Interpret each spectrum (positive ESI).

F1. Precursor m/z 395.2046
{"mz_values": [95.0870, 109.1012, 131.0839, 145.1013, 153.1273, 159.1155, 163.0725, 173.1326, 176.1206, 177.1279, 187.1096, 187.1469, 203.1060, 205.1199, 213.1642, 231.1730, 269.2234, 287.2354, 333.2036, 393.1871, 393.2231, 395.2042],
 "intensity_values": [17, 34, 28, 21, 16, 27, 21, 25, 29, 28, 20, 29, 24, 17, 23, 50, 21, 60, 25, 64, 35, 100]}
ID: Ion formula probably C21H31O7+. A better scan would help confirm this. tR 224 s.

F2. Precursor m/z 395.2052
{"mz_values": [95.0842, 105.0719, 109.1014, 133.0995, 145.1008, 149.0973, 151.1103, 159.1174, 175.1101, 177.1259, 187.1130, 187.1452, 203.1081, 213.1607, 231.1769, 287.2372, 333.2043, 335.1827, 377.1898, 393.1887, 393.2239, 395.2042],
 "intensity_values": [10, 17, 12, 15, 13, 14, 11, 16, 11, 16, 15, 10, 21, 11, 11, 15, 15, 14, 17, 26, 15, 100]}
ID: Ion formula probably C21H31O7+. tR 225 s.

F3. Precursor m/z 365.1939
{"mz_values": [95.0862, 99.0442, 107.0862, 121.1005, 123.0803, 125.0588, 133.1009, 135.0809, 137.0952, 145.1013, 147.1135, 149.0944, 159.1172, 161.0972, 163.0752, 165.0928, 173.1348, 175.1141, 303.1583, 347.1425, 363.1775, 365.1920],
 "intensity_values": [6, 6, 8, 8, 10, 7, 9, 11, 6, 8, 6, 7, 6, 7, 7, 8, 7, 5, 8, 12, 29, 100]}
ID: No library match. No formula scored well. Fragments with one fitting formula: 159.1172 C12H15+, 135.0809 C9H11O+, 123.0803 C8H11O+, 107.0862 C8H11+, 95.0862 C7H11+. tR 226 s.

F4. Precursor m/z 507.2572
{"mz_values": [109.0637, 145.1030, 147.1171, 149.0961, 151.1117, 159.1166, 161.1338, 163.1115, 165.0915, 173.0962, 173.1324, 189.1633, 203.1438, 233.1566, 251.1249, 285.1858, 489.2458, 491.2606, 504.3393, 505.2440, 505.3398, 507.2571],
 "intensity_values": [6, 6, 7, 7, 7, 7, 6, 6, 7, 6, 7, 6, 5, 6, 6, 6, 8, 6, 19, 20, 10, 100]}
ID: Ion formula probably C27H39O9+. tR 226 s.

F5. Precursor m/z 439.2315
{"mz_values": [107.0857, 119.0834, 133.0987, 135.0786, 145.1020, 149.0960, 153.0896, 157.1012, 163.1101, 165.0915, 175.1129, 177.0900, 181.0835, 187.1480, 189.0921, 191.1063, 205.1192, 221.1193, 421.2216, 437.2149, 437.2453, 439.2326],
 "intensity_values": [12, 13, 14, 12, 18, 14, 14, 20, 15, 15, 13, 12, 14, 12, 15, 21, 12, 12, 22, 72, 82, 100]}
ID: Ion formula probably C23H35O8+. tR 227 s.

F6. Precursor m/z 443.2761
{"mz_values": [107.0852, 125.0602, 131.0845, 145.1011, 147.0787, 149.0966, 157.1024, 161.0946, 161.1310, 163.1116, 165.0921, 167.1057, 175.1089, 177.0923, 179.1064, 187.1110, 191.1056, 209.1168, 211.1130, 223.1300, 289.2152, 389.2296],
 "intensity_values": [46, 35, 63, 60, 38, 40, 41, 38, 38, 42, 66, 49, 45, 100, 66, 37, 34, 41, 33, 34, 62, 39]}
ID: Ion formula probably C27H39O5+. A better scan would help confirm this. tR 229 s.

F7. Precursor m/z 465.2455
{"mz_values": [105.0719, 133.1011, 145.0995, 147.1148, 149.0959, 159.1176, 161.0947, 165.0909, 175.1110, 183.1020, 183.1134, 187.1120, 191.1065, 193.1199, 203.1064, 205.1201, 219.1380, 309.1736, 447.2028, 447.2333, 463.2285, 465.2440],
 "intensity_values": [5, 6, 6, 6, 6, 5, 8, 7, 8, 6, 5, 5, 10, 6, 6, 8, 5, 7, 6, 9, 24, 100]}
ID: Ion formula probably C23H38NaO8+. tR 230 s.

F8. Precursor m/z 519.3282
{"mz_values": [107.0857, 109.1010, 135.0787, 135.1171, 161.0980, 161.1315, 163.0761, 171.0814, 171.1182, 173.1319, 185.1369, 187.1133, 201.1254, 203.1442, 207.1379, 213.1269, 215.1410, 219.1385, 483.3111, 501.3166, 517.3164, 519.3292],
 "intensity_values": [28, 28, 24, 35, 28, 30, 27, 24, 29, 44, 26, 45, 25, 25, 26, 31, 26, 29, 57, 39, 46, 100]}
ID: Ion formula probably C28H48NaO7+. tR 230 s.

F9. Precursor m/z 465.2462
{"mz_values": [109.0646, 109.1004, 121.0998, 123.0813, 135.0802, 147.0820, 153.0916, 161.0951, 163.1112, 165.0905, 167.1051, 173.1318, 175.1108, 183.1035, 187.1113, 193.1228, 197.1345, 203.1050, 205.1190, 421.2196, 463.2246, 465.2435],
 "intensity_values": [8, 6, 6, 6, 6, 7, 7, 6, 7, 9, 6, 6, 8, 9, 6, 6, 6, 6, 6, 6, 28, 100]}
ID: Ion formula probably C23H38NaO8+. A better scan would help confirm this. tR 231 s.

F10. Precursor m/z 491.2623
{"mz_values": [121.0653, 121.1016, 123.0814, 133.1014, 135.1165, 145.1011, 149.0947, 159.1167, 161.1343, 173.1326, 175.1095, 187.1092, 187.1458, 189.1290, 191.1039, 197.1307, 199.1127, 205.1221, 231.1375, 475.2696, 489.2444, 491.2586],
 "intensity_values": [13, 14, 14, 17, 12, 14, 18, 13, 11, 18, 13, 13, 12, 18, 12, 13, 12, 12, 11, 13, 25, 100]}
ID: Ion formula probably C25H40NaO8+. A better scan would help confirm this. tR 232 s.

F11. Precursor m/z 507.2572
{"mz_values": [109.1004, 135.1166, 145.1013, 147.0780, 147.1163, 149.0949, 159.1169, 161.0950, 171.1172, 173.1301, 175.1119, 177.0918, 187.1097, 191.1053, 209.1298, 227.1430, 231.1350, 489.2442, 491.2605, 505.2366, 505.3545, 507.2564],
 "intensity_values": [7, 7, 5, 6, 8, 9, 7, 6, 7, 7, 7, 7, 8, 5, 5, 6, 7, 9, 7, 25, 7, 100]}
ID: Ion formula probably C27H39O9+. tR 232 s.

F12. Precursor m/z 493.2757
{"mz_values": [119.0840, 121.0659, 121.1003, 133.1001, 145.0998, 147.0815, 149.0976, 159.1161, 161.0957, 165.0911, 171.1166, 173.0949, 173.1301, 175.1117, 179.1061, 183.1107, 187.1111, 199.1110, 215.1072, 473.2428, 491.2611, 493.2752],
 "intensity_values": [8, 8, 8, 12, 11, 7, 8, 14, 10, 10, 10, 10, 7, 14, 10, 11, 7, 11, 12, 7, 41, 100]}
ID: Ion formula probably C25H42NaO8+. tR 233 s.

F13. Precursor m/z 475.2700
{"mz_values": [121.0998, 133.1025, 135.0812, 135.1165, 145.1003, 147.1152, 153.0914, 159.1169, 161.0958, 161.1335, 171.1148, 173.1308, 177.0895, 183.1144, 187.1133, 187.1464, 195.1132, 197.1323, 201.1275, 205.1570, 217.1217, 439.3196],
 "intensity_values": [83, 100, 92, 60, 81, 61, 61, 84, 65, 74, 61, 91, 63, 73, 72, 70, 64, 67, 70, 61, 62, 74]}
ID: Ion formula probably C27H39O7+. A better scan would help confirm this. tR 234 s.

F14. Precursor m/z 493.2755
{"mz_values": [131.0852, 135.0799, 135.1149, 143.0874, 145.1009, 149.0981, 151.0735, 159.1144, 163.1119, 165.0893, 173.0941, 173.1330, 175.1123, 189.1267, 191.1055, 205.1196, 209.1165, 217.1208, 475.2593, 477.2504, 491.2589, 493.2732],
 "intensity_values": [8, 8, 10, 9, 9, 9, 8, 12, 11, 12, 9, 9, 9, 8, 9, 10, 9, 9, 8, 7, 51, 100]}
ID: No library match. Formula candidates: C25H42NaO8+ 0.19. Fragments with one fitting formula: 163.1119 C11H15O+, 131.0852 C10H11+. tR 236 s.

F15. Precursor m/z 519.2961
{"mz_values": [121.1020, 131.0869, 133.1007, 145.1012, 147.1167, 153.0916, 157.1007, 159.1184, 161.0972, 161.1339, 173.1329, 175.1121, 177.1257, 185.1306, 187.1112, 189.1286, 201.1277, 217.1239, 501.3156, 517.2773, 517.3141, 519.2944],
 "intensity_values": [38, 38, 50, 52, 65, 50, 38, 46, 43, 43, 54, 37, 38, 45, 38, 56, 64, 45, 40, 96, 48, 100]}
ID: Ion formula probably C29H43O8+. tR 236 s.

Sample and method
Organism or sample type: Atta texana
MS platform: maXis
Study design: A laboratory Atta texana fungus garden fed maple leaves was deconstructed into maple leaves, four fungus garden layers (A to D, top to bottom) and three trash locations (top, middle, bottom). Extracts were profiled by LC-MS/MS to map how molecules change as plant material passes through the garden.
Sample metadata: setting: fungus garden layer C; extract: dichloromethane-methanol (2:1); method: C18 reversed phase LC, maXis Q-TOF, ESI positive; material: fungus garden
Dataset: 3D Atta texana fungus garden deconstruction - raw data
